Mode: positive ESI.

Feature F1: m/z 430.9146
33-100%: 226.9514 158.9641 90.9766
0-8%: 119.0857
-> Likely salt cluster ion: C6H6O12Na7+. Confidence 0.84. Observed at 8.2 min.

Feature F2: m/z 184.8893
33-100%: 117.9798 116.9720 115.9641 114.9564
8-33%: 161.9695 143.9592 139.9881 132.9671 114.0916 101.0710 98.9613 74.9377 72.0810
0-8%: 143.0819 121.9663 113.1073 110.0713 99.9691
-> Likely inorganic or metal-containing ion. Confidence 0.80. Observed at 7.3 min.

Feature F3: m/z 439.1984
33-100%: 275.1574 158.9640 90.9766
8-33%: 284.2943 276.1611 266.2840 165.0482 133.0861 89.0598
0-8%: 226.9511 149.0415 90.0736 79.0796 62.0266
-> Low-mass fragments fit 133.0861 C6H13O3+, 89.0598 C4H9O2+. Observed at 5.3 min.

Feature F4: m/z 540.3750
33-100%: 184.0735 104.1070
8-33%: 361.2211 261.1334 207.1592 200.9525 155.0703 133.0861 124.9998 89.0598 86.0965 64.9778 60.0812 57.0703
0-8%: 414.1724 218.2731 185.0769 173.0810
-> Low-mass fragments fit 173.0810 C8H13O4+, 155.0703 C8H11O3+, 133.0861 C6H13O3+, 104.1070 C5H14NO+, 89.0598 C4H9O2+, 86.0965 C5H12N+, 60.0812 C3H10N+, 57.0703 C4H9+. Commonly read as 104.1070 (choline), though other structures fit. Observed at 5.4 min.

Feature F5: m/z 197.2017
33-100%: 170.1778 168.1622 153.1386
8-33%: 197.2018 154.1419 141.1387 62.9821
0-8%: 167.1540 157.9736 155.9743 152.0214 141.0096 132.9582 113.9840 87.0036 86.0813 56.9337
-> Candidate ion formulas, none certain: C12H25N2+, score 0.25. Mass differences fit C4H8 to 141.1387. Low-mass fragments fit 167.1540 C10H19N2+, 153.1386 C9H17N2+, 141.1387 C8H17N2+. Observed at 5.6 min.

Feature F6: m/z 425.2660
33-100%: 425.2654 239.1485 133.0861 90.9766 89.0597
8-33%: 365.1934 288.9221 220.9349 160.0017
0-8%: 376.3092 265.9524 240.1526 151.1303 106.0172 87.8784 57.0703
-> Low-mass fragments fit 133.0861 C6H13O3+, 89.0597 C4H9O2+, 57.0703 C4H9+. Commonly read as 133.0861 (polyethylene glycol unit), 89.0597 (polyethylene glycol unit), though other structures fit. Observed at 6.2 min.

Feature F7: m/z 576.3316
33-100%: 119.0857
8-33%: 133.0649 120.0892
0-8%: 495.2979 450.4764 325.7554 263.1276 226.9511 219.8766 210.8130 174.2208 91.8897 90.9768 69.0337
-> Candidate ion formulas, none certain: C35H46NO6+, score 0.37. Low-mass fragments fit 119.0857 C9H11+. Observed at 6.7 min.

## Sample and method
Organism or sample type: Mus sp.
Acquired on: Q Exactive
Material: small intestine lumen contents
Project: Mice GI lumen contents
MassIVE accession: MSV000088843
